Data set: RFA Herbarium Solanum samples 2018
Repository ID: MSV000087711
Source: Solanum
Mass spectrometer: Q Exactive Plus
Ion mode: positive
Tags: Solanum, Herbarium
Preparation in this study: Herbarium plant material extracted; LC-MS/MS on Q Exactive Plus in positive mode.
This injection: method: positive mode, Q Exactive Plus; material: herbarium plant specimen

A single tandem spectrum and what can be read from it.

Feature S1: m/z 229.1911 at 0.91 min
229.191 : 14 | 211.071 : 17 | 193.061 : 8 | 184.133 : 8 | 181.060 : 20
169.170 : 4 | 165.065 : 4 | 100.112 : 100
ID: Low-mass fragments fit 100.112 C6H14N+. Candidate ion formulas, none certain: C12H25N2O2+, score 0.16.
